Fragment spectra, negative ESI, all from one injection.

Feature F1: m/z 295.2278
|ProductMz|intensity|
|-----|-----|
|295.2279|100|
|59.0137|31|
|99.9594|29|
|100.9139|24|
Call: Tentative composition C18H31O3-. The spectrum may be mixed. Observed at 3.0 min. Energy setting: 30.

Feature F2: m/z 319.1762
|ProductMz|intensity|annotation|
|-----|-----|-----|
|59.0140|100|C2H3O2-|
|87.0088|32|C3H3O3-|
|259.1571|31||
|162.9622|28||
|89.0156|26||
|148.1418|22||
|81.9662|22||
Call: Composition C15H27O7-; not identified further. A better scan would help confirm this. Estimated probability 0.92. The spectrum may be mixed. Observed at 3.0 min. Energy setting: 30.

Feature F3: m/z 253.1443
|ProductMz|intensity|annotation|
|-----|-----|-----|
|209.1544|100|C13H21O2- (CO2 lost)|
|98.8649|19||
|210.8481|19||
|97.9005|18||
|209.1341|18||
Call: Likely formula C14H22O4 ([M-H]-, ion C14H21O4-). Estimated probability 0.81. The spectrum may be mixed. Observed at 3.0 min. Energy setting: 30.
Possible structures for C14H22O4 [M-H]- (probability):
  C=C1C(=O)OC(CCCCCCCC)C1C(=O)O 0.26
  4-methyl-2-octyl-5-oxo-2H-furan-3-carboxylic acid, CCCCCCCCC1OC(=O)C(C)=C1C(=O)O 0.05
  none of these 0.69

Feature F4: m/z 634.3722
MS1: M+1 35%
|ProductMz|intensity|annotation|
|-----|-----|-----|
|113.0243|100|C5H5O3-|
|281.2488|95|C18H33O2-|
|145.0508|88|C6H9O4-|
|69.0346|25|C4H5O-|
|575.2996|15|C28H48O10P- (C3H9N lost)|
Call: Tentative composition C31H57NO10P-. Observed at 3.0 min. Energy setting: 30.

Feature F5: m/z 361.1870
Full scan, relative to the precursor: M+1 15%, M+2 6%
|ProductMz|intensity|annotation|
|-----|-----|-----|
|301.1661|100|C15H25O6- (C2H4O2 lost)|
|59.0138|52|C2H3O2-|
Call: Composition C17H29O8-; not identified further. A better scan would help confirm this. Estimated probability 0.93. Observed at 3.0 min. Energy setting: 30.

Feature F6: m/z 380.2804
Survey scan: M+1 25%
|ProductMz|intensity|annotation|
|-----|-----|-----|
|59.0138|100|C2H3O2-|
|269.6919|4||
Call: Tentative composition C22H38NO4-. Estimated probability 0.87. Observed at 3.0 min. Energy setting: 30.

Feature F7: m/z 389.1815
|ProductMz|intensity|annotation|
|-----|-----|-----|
|59.0138|100|C2H3O2-|
|87.0090|12|C3H3O3-|
|52.3148|8||
|250.4494|7||
|87.6602|7||
|130.1841|6||
|161.9594|6||
Call: Tentative composition C18H29O9-. Estimated probability 0.76. The spectrum may be mixed. Observed at 3.0 min. Energy setting: 30.

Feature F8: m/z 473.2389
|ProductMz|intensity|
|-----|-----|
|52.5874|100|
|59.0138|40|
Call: Tentative composition C23H37O10-. A better scan would help confirm this. The spectrum may be mixed. Observed at 3.0 min. Energy setting: 30.

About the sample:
Sample origin: Caenorhabditis elegans
Mass spectrometer: Thermo Orbitrap ID-X Tribrid
Method: negative mode lipidomics, C18
Time: day 1 adult
Material: whole worms (day 1 adults)
Genotype: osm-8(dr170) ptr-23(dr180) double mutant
Medium: NGM plates with OP50, 51 mM NaCl
Run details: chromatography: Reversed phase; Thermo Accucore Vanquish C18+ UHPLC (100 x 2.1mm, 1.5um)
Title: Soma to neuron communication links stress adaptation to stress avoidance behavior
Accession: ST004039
